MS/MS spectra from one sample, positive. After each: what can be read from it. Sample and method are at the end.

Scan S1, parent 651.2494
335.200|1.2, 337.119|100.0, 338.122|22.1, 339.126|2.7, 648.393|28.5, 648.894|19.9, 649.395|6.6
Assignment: Tentative formulas, best first: C28H43O17+ (score 0.10, explains 59%). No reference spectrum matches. Eluted at 248 s.

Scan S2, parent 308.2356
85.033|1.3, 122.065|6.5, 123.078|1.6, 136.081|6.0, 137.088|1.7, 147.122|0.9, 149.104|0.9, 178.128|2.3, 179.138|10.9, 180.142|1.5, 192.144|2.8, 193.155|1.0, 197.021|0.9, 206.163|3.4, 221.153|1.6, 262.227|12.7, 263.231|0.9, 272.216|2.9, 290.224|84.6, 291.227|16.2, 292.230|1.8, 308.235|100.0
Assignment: Losses from the precursor: H2O to 290.224. Tentative formulas, best first: C17H30N3O2+ (score 0.31, explains 40%). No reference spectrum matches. Eluted at 254 s.

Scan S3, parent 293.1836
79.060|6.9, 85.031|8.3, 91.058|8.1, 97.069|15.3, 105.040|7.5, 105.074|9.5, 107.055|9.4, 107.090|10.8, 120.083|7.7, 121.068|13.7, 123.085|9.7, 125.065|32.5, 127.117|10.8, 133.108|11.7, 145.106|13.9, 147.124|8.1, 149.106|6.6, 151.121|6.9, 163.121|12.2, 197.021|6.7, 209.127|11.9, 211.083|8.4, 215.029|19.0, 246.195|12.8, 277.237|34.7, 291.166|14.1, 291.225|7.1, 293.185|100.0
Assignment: Losses from the precursor: C6H10O4 to 147.124. By mass alone: 147.124 C5H15N4O+. No confident formula. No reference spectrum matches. Eluted at 260 s.

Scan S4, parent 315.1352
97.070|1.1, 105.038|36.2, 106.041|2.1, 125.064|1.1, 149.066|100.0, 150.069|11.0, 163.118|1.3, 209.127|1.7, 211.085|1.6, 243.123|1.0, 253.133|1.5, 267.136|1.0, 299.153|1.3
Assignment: Best ion formula, uncertain: C17H19N2O4+. This scan alone may not settle the call. Some main peaks are unassigned, so the spectrum may be mixed. Eluted at 261 s.

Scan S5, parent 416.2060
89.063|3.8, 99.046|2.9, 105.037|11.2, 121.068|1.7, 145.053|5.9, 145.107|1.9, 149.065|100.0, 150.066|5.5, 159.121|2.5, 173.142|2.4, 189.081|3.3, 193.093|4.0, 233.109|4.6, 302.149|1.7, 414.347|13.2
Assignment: Best ion formula, uncertain: C23H30NO6+. This ion alone may not settle the call. Some main peaks are unassigned, so the spectrum may be mixed. Eluted at 270 s.

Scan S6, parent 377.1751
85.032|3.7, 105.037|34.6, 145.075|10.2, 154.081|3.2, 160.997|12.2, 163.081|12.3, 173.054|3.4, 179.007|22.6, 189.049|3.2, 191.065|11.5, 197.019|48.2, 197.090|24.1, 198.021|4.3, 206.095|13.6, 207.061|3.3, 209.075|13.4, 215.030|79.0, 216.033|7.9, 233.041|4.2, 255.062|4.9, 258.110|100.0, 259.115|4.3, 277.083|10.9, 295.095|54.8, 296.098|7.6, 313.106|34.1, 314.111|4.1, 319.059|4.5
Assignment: Tentative formulas, best first: C16H29N2O6S+ (score 0.13, explains 87%). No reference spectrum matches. Eluted at 279 s.

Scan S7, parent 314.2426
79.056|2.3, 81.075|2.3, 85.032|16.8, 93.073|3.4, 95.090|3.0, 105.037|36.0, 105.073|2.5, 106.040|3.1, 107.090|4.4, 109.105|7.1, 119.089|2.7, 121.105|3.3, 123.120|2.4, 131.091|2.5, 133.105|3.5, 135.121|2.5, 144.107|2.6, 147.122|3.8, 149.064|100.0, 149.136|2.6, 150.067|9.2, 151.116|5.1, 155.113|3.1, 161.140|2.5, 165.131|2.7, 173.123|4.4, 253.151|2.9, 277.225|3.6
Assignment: Ion formula C18H33O4+; adduct and structure open. What was isolated is the M+1 isotope of that ion. Eluted at 281 s.

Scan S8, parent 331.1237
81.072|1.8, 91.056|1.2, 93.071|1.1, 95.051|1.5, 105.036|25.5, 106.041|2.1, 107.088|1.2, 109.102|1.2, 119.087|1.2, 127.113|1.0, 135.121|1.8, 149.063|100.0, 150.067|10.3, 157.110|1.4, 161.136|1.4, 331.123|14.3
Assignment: Tentative formulas, best first: C16H19N4O2S+ (score 0.26, explains 85%). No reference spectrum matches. Eluted at 287 s.

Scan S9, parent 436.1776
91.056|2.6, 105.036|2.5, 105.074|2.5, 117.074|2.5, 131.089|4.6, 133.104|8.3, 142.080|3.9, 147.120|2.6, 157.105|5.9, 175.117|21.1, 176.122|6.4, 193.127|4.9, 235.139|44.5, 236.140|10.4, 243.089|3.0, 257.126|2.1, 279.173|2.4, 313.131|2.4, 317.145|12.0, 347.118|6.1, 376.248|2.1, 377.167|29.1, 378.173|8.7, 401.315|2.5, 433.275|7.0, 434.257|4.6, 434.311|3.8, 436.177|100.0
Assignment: Tentative formulas, best first: C22H30NO6S+ (score 0.09, explains 88%). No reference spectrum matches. Eluted at 287 s.

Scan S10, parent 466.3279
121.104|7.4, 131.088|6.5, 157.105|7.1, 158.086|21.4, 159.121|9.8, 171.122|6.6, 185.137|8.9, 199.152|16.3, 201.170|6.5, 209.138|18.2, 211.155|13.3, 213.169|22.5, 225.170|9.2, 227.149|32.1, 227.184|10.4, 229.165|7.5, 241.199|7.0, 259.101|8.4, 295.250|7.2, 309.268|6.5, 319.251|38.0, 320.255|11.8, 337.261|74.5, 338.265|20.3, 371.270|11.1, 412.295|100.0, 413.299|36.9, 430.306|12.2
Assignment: Best ion formula, uncertain: C23H49NO6P+. This spectrum alone may not be enough to confirm it. Eluted at 289 s.
Peaks: 371.270: C21H40O3P+; 412.295: C23H43NO3P+; 430.306: C23H45NO4P+

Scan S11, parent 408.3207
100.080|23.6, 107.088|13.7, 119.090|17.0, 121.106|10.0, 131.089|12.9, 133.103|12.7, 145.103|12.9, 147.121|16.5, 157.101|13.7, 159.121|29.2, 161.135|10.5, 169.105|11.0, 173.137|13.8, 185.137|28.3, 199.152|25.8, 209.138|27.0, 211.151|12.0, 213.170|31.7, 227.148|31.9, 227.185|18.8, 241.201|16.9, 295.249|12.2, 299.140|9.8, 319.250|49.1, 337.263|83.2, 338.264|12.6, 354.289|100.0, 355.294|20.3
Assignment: Losses from the precursor: 3 H2O to 354.289. No confident formula. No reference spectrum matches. Eluted at 290 s.

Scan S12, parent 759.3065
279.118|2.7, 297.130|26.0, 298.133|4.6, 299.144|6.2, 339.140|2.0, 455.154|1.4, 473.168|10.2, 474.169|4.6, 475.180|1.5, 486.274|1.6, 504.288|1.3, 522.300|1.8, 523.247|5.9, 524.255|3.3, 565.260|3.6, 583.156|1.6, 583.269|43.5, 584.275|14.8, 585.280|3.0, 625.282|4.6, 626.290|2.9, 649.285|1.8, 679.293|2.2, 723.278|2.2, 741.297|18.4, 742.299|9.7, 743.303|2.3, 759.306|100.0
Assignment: Losses from the precursor: H2O to 741.297, C6H8O6 to 583.269. Tentative formulas, best first: C42H47O13+ (score 0.33, explains 100%); C33H52NaO18+ (score 0.10, explains 100%); C30H51N2O20+ (score 0.10, explains 100%). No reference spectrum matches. Eluted at 291 s.

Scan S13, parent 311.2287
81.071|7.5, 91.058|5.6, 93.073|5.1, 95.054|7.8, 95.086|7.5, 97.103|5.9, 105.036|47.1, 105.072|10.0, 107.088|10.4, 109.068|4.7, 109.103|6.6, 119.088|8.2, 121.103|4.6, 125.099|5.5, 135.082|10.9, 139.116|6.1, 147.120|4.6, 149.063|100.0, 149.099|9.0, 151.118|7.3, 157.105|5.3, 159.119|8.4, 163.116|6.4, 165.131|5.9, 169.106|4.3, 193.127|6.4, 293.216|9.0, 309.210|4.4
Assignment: By mass alone: 109.103 C8H13+, 97.103 C7H13+, 81.071 C6H9+. No confident formula. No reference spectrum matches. Eluted at 297 s.

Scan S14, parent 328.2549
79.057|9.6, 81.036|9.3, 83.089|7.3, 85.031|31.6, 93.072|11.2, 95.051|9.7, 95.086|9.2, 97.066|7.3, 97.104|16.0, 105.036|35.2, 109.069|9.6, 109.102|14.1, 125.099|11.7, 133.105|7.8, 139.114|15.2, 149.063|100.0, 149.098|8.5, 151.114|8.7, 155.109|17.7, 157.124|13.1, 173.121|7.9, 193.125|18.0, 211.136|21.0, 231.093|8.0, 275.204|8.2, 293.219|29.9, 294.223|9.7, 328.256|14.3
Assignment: Losses from the precursor: H2O + NH3 to 293.219. By mass alone: 109.102 C8H13+, 93.072 C7H9+. No confident formula. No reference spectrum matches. Eluted at 299 s.

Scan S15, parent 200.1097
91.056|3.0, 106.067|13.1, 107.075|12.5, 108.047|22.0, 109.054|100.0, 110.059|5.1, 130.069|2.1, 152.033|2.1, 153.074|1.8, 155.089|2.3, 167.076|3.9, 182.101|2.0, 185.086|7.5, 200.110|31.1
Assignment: Best ion formula, uncertain: C13H14NO+. This scan alone may not settle the call. Some main peaks are unassigned, so the spectrum may be mixed. Eluted at 305 s.

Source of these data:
Organism or sample type: Homo sapiens
Instrument: maXis
Study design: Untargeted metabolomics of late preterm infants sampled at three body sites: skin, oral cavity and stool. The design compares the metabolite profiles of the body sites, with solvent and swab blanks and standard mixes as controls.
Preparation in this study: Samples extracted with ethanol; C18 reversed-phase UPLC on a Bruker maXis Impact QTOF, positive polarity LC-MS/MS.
Clinical group: healthy late preterm infant
Material: feces
Method: C18 RP-UPLC maXis Impact positive mode
Keywords: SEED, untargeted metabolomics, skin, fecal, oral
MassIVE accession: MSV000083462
